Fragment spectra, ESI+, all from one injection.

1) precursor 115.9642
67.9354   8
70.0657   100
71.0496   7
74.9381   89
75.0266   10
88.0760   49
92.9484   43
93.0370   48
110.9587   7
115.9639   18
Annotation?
Reads as nickel adduct ion (NiC2H4NO+). This scan alone may not settle the call. Estimated probability 0.81. RT 1008 s.

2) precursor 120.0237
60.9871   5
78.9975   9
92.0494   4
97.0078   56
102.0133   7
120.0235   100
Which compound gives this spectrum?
Losses from the precursor: H2O to 102.0133. RT 1008 s.

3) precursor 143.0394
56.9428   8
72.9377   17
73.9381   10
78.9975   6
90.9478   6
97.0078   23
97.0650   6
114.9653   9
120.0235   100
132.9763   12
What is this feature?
Unassigned. RT 1008 s.

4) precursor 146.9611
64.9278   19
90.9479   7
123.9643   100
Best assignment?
Likely inorganic or metal-containing ion. Estimated probability 0.80. RT 1009 s.

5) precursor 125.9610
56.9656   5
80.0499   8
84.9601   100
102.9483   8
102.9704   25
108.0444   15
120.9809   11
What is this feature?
Likely inorganic or metal-containing ion. Estimated probability 0.80. RT 1009 s.

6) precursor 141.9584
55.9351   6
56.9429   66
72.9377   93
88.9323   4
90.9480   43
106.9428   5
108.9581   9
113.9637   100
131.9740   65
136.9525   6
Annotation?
Likely inorganic or metal-containing ion. Estimated probability 0.80. RT 1009 s.

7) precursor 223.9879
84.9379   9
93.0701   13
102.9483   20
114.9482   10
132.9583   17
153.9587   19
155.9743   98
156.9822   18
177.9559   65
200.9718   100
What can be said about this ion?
Likely inorganic or metal-containing ion. Estimated probability 0.80. RT 1009 s.

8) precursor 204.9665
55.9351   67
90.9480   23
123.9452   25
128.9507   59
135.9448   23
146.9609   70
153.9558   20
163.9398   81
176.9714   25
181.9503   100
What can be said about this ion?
Likely inorganic or metal-containing ion. Estimated probability 0.80. RT 1009 s.

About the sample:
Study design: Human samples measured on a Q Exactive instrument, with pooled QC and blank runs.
Sample: method: Q Exactive; run type: blank
Dataset: data grenoble-08-06-2020-blabla
Repository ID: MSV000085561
